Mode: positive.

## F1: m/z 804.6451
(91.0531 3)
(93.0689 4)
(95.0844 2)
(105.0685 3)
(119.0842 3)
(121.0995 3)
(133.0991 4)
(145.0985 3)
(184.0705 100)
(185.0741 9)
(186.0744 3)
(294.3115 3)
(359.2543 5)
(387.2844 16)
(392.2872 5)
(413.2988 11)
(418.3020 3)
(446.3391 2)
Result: Best ion formula, uncertain: C45H91NO8P+. A better scan would help confirm this. Elutes at 60.0 min.

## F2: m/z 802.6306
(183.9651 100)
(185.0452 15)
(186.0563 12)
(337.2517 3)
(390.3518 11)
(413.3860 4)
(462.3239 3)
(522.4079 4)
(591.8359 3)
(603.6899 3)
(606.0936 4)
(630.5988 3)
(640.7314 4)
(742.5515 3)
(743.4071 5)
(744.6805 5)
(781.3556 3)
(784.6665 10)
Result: Ion C45H89NO8P+, likely [M+H]+ of C45H88NO8P; structure open. A better scan would help confirm this. Elutes at 57.6 min.
Peak assignments: 183.9651: C2H3NO7P+ | 185.0452: C8H9O5+

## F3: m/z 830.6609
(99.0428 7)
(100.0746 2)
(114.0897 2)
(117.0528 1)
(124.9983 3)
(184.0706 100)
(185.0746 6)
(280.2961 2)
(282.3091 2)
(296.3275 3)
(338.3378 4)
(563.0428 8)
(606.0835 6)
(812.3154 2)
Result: Best ion formula, uncertain: C47H93NO8P+. Elutes at 60.3 min.

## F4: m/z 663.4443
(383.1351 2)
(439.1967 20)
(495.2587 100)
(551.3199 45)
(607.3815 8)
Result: Tentative formulas, best first: C38H63O9+, score 0.18. Elutes at 60.0 min.

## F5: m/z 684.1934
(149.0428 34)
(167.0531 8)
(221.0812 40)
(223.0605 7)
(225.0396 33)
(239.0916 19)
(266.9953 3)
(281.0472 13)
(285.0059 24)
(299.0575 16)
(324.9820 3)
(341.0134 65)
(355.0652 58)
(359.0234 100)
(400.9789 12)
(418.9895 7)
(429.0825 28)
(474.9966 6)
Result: Reads as siloxane background ion. Elutes at 61.4 min.

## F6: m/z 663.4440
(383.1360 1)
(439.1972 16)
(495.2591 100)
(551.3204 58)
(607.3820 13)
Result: Neutral losses: C4H8 to 607.3820. Tentative formulas, best first: C38H63O9+, score 0.14. Elutes at 58.9 min.

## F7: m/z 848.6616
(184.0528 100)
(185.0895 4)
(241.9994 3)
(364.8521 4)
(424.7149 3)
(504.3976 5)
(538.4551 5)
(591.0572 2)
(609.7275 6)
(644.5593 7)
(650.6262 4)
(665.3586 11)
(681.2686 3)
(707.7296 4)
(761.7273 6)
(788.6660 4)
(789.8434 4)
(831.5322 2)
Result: A weak lead: HexCer 42:2;O3, C48H91NO9, [M+Na]+. A better scan would help confirm this. Elutes at 59.4 min.
Peak assignments: 184.0528: C12H8O2+• | 650.6262: C45H80NO+

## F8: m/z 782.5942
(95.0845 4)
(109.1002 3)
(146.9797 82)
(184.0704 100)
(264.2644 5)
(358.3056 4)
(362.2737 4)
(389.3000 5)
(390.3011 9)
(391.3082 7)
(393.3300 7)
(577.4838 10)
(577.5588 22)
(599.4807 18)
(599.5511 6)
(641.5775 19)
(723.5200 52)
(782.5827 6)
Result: Neutral losses: C3H9N to 723.5200, C2H8NO4P to 641.5775. Elutes at 61.3 min.

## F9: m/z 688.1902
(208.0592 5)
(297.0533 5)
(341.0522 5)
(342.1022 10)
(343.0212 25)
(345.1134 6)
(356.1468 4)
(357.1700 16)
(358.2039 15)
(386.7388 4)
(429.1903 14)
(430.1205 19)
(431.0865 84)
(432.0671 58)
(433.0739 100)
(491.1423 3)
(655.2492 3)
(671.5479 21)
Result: Best ion formula, uncertain: C29H36NO18+. What was isolated is the M+2 isotope of that ion. Elutes at 61.5 min.

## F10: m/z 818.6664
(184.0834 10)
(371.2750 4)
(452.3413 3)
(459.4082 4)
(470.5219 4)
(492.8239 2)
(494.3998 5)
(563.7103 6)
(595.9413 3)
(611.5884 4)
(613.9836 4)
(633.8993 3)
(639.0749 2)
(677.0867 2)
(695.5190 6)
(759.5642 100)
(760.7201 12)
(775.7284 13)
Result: Best ion formula, uncertain: C46H93NO8P+. A better scan would help confirm this. Much of the strong signal is not assigned to this ion. Elutes at 60.6 min.

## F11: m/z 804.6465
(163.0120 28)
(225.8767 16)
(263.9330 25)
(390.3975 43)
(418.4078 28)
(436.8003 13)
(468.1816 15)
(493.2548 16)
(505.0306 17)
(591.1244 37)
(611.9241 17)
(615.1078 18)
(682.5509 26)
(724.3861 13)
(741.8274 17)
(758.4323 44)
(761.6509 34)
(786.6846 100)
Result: Best ion formula, uncertain: C45H91NO8P+. A better scan would help confirm this. Much of the strong signal is not assigned to this ion. Elutes at 58.9 min.

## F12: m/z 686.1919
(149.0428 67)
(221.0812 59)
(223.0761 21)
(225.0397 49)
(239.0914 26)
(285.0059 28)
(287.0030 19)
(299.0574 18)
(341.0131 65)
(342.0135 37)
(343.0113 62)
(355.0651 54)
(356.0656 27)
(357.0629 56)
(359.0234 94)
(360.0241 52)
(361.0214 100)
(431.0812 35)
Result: Reads as siloxane background ion. Elutes at 61.4 min.

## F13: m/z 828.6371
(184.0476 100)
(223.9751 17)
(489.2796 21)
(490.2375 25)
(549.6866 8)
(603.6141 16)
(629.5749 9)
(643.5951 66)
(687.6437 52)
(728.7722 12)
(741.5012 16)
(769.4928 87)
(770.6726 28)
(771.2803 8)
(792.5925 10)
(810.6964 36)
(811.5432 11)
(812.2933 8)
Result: Best ion formula, uncertain: C48H87NNaO8+. This ion alone may not settle the call. Much of the strong signal is not assigned to this ion. Elutes at 57.1 min.

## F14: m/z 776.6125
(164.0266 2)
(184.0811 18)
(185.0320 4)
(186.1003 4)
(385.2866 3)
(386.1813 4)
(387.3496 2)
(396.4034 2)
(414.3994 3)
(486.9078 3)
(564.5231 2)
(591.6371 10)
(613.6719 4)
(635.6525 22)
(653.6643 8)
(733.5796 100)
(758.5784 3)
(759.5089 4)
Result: Best ion formula, uncertain: C43H87NO8P+. A better scan would help confirm this. Elutes at 59.7 min.

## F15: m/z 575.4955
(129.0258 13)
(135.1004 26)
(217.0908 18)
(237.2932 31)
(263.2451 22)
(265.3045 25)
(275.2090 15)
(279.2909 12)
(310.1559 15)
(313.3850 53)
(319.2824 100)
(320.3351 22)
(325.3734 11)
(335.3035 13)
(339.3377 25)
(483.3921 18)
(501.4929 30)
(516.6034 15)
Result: Neutral losses: C2H2O3 to 501.4929. Elutes at 59.6 min.

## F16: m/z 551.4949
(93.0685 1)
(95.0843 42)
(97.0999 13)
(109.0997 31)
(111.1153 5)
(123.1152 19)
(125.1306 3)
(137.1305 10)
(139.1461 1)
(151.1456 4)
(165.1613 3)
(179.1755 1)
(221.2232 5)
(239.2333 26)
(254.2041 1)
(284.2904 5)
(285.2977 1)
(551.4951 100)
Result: Best ion formula, uncertain: C35H65O4+. What was isolated is the M+2 isotope of that ion. Elutes at 57.1 min.

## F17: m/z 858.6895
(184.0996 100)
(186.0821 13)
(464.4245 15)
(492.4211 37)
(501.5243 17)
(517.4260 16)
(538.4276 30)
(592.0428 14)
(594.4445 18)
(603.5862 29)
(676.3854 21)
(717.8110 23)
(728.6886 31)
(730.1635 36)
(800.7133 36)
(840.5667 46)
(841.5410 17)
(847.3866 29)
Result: Best ion formula, uncertain: C49H97NO8P+. A better scan would help confirm this. Elutes at 61.7 min.

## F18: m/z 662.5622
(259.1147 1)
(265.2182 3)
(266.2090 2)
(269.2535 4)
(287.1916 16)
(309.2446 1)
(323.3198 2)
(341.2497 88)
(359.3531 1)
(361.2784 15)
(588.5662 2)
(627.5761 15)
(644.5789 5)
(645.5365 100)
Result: Neutral losses: NH3 to 645.5365. Tentative formulas, best first: C36H77N3O5P+, score 0.14. Elutes at 61.8 min.

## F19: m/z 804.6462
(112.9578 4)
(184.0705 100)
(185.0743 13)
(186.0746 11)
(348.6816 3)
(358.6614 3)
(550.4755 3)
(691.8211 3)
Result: The ion is C45H91NO8P+. Elutes at 57.9 min.

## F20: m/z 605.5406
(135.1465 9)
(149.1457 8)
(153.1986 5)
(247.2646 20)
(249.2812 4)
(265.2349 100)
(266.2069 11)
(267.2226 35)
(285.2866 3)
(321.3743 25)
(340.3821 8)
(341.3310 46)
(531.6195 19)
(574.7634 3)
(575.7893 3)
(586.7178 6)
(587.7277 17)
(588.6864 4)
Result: Best ion formula, uncertain: C39H71O4+. What was isolated is the M+2 isotope of that ion. Elutes at 60.2 min.

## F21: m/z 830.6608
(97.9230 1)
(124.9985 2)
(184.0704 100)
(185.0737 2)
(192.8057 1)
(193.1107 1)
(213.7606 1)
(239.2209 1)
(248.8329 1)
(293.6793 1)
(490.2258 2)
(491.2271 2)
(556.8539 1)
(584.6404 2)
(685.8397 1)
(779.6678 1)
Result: The ion is C47H93NO8P+. A better scan would help confirm this. Elutes at 59.3 min.

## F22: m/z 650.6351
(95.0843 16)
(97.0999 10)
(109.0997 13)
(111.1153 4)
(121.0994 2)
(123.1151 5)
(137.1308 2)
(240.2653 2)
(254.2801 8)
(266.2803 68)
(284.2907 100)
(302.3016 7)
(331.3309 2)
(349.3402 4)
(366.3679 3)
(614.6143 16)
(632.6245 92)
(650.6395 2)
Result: Neutral losses: H2O to 632.6245, 2 H2O to 614.6143. Elutes at 62.2 min.

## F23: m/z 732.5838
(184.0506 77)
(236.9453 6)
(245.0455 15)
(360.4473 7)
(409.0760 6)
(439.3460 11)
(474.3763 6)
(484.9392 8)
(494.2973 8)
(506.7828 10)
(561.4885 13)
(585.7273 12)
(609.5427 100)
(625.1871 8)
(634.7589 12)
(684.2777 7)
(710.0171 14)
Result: Best ion formula, uncertain: C41H81NO7P+. What was isolated is the M+2 isotope of that ion. Elutes at 59.7 min.

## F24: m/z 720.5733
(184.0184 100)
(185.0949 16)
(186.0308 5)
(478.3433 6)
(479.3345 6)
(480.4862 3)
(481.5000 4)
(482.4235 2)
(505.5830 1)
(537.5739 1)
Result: Best ion formula, uncertain: C43H78NO7+. A better scan would help confirm this. Much of the strong signal is not assigned to this ion. Elutes at 57.4 min.

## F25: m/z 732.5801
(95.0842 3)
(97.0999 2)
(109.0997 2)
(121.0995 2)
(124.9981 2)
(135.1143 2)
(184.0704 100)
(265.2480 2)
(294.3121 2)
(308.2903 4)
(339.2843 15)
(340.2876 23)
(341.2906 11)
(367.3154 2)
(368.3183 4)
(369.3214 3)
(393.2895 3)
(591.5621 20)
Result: Best ion formula, uncertain: C41H81NO7P+. What was isolated is the M+2 isotope of that ion. Elutes at 61.8 min.

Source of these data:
Species: Homo sapiens
Instrument: LTQ Orbitrap Velos
Study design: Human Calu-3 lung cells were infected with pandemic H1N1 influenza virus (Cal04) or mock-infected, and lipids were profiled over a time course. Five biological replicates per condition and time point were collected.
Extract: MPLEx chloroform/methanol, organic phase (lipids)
Strain: Calu-3
Time: 36 h
Method: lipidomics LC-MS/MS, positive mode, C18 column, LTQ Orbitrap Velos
Treatment: pandemic H1N1 influenza virus (Cal04)
Material: cultured lung cells, lipid extract
Title: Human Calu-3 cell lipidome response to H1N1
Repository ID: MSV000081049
